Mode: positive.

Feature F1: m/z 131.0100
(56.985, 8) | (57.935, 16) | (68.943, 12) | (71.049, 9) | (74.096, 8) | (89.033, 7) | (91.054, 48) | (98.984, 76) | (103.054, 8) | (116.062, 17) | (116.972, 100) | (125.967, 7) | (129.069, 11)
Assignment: Reads as inorganic or metal-containing ion. A better scan would help confirm this. Eluted at 17.4 min.

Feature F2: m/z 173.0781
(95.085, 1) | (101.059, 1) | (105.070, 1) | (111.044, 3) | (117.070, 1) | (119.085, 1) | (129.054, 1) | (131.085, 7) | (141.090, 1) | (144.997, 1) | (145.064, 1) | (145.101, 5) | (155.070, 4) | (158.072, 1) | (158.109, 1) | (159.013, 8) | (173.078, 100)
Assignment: Ion formula probably C6H14NaO4+. This ion alone may not settle the call. Eluted at 17.3 min.

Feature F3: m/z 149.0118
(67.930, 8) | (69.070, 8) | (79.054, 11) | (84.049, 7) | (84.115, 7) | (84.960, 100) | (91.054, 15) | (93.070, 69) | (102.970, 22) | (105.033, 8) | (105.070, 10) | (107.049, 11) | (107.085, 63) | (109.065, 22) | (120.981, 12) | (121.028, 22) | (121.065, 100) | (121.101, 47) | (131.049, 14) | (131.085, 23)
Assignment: Mass differences fit C2H4 to 120.981, C2H6O to 102.970. Eluted at 17.3 min.

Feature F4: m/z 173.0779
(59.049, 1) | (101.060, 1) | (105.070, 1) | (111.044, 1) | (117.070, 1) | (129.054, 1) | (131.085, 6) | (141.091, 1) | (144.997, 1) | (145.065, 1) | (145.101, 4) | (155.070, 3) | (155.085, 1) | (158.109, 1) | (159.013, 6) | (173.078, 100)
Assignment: Ion formula probably C6H14NaO4+. This ion alone may not settle the call. Eluted at 17.5 min.

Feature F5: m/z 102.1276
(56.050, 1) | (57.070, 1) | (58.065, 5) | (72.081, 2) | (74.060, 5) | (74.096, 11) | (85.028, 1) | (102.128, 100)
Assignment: Tentatively Triethylamine, CCN(CC)CC (C6H15N, [M+H]+). Likely class: Organonitrogen compounds. Eluted at 17.3 min.
Structure candidates for C6H15N [M+H]+, most likely first: Triethylamine, CCN(CC)CC: 55%; something else: 45%
Assigned peaks: m/z 102.128 C6H16N+ (precursor); m/z 74.096 C4H12N+; m/z 72.081 C4H10N+; m/z 58.065 C3H8N+; m/z 57.070 C4H9+

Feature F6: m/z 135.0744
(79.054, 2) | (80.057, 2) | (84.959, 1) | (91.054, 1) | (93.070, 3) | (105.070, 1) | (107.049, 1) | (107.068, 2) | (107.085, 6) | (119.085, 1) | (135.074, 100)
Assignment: Unassigned. Eluted at 17.2 min.

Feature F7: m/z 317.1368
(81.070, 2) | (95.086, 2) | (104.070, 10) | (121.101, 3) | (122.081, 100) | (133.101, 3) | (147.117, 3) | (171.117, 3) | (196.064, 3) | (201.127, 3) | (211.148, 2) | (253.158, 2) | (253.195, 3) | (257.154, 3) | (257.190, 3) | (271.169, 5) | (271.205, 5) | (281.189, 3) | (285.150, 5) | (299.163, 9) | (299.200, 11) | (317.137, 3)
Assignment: Low-mass fragments fit 122.081 C4H12NO3+, 104.070 C4H10NO2+. Eluted at 17.2 min.

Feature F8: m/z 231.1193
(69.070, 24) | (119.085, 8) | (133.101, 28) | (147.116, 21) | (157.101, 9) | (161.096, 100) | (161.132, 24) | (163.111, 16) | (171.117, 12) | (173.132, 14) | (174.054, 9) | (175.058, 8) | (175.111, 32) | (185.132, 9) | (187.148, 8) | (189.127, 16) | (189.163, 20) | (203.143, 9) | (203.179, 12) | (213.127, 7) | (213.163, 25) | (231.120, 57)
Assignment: Low-mass fragments fit 173.132 C13H17+, 171.117 C13H15+, 157.101 C12H13+, 147.116 C11H15+, 133.101 C10H13+, 119.085 C9H11+, 69.070 C5H9+. Eluted at 17.4 min.

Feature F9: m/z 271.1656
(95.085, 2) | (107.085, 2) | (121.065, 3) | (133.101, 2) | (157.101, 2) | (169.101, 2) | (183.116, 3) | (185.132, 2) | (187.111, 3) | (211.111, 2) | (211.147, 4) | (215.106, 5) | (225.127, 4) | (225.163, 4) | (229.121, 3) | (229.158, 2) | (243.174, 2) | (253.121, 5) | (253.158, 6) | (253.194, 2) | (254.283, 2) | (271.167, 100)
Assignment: Low-mass fragments fit 133.101 C10H13+, 121.065 C8H9O+, 107.085 C8H11+, 95.085 C7H11+. Eluted at 17.3 min.

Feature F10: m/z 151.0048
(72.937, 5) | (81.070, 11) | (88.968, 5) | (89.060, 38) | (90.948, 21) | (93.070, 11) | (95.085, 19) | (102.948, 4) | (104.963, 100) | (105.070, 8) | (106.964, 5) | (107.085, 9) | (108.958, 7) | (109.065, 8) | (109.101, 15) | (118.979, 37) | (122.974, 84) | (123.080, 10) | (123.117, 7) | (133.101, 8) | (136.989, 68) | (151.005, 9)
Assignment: Reads as inorganic or metal-containing ion. Eluted at 17.2 min.

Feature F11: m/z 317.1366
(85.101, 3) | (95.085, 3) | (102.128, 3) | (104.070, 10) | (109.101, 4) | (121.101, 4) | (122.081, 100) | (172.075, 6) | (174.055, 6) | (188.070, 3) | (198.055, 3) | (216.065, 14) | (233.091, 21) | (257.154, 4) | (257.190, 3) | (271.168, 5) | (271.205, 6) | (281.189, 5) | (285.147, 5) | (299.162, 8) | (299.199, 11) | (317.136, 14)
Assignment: Ion formula probably C16H22NaO5+. The call may need more than this one scan. Some main peaks are unassigned, so the spectrum may be mixed. Eluted at 17.4 min.

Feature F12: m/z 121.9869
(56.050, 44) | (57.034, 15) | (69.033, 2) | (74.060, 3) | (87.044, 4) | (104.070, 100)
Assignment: Not annotated. Eluted at 17.1 min.

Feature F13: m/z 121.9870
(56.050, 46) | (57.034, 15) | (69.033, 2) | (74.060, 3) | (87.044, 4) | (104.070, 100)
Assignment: Reads as inorganic or metal-containing ion. A better scan would help confirm this. Eluted at 17.3 min.

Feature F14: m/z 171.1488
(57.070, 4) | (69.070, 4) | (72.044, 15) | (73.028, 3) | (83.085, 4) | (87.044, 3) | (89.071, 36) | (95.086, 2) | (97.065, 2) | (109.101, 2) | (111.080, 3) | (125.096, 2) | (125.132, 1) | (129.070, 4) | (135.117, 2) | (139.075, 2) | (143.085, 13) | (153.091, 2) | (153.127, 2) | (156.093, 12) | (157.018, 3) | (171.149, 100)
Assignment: Tentatively 3-Cyclohexyl-1,1-dimethylurea, CN(C)C(=O)NC1CCCCC1 or a related isomer (C9H18N2O, [M+H]+). Eluted at 17.2 min.
Structure candidates for C9H18N2O [M+H]+, most likely first: 3-Cyclohexyl-1,1-dimethylurea, CN(C)C(=O)NC1CCCCC1: 32%; something else: 68%
Assigned peaks: m/z 171.149 C9H19N2O+ (precursor); m/z 125.096 C8H13O+; m/z 111.080 C7H11O+; m/z 109.101 C8H13+; m/z 97.065 C6H9O+; m/z 95.086 C7H11+; m/z 89.071 C3H9N2O+; m/z 83.085 C6H11+; m/z 72.044 C3H6NO+; m/z 69.070 C5H9+; m/z 57.070 C4H9+

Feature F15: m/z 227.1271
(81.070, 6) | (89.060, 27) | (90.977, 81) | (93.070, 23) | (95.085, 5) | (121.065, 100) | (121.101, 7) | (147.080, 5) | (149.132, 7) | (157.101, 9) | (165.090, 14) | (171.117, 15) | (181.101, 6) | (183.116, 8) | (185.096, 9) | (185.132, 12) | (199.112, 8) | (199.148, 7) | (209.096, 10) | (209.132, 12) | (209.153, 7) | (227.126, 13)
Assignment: Tentatively 2-[2-(2-phenoxyethoxy)ethoxy]ethanol, OCCOCCOCCOc1ccccc1 (C12H18O4, [M+H]+). Eluted at 17.1 min.
Structure candidates for C12H18O4 [M+H]+, most likely first: 2-[2-(2-phenoxyethoxy)ethoxy]ethanol, OCCOCCOCCOc1ccccc1: 62%; something else: 38%
Assigned peaks: m/z 227.126 C12H19O4+ (precursor); m/z 165.090 C10H13O2+; m/z 149.132 C11H17+; m/z 147.080 C10H11O+; m/z 121.101 C9H13+; m/z 121.065 C8H9O+; m/z 95.085 C7H11+; m/z 93.070 C7H9+; m/z 89.060 C4H9O2+; m/z 81.070 C6H9+

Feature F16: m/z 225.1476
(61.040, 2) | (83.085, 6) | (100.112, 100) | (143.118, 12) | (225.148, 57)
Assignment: Ion formula probably C13H21O3+. A better scan would help confirm this. Eluted at 17.3 min.

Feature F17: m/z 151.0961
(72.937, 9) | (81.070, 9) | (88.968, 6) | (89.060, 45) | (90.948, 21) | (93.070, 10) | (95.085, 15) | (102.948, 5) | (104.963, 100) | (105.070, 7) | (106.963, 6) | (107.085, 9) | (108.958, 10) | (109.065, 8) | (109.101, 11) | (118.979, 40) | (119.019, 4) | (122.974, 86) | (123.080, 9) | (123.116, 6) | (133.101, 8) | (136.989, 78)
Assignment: C6H15O4+; most likely C6H14O4 as [M+H]+. No structure assigned. Some main peaks are unassigned, so the spectrum may be mixed. Eluted at 17.4 min.

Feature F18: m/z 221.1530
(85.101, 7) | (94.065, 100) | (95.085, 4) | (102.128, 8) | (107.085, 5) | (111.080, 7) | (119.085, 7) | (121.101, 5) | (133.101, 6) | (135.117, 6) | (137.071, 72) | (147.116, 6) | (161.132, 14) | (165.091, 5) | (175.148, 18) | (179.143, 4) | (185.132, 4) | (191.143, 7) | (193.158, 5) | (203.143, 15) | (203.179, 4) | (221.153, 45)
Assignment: Composition C14H21O2+; not identified further. Eluted at 17.3 min.

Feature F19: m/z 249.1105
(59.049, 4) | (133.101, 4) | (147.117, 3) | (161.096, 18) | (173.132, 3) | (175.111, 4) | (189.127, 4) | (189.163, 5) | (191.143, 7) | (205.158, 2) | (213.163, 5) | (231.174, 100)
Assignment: Ion formula probably C14H17O4+. This ion alone may not settle the call. Some main peaks are unassigned, so the spectrum may be mixed. Eluted at 17.2 min.

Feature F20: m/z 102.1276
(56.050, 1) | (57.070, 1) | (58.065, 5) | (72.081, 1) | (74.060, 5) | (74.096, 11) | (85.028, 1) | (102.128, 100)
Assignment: Tentatively Triethylamine, CCN(CC)CC (C6H15N, [M+H]+). Likely class: Organonitrogen compounds. Eluted at 17.1 min.
Structure candidates for C6H15N [M+H]+, most likely first: Triethylamine, CCN(CC)CC: 55%; something else: 45%
Assigned peaks: m/z 102.128 C6H16N+ (precursor); m/z 74.096 C4H12N+; m/z 72.081 C4H10N+; m/z 58.065 C3H8N+; m/z 57.070 C4H9+

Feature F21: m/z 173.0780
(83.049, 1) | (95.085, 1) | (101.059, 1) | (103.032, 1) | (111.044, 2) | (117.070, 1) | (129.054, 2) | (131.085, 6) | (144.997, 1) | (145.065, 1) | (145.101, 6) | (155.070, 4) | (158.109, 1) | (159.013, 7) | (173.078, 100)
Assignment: Ion formula probably C6H14NaO4+. This ion alone may not settle the call. Eluted at 17.1 min.

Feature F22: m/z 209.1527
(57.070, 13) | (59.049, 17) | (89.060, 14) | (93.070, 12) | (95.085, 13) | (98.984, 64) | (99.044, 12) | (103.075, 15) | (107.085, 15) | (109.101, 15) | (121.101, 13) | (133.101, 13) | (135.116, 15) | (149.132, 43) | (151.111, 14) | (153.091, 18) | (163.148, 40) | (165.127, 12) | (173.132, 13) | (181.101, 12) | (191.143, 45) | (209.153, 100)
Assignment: Composition C13H21O2+; not identified further. Eluted at 17.4 min.
Assigned peaks: m/z 209.153 C13H21O2+ (precursor); m/z 191.143 C13H19O+; m/z 173.132 C13H17+; m/z 165.127 C11H17O+; m/z 163.148 C12H19+; m/z 153.091 C9H13O2+; m/z 151.111 C10H15O+; m/z 149.132 C11H17+; m/z 135.116 C10H15+; m/z 133.101 C10H13+; m/z 121.101 C9H13+; m/z 109.101 C8H13+; m/z 107.085 C8H11+; m/z 103.075 C5H11O2+; m/z 99.044 C5H7O2+; m/z 95.085 C7H11+; m/z 93.070 C7H9+; m/z 59.049 C3H7O+; m/z 57.070 C4H9+

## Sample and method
Mass spectrometer: Q Exactive HF
Preparation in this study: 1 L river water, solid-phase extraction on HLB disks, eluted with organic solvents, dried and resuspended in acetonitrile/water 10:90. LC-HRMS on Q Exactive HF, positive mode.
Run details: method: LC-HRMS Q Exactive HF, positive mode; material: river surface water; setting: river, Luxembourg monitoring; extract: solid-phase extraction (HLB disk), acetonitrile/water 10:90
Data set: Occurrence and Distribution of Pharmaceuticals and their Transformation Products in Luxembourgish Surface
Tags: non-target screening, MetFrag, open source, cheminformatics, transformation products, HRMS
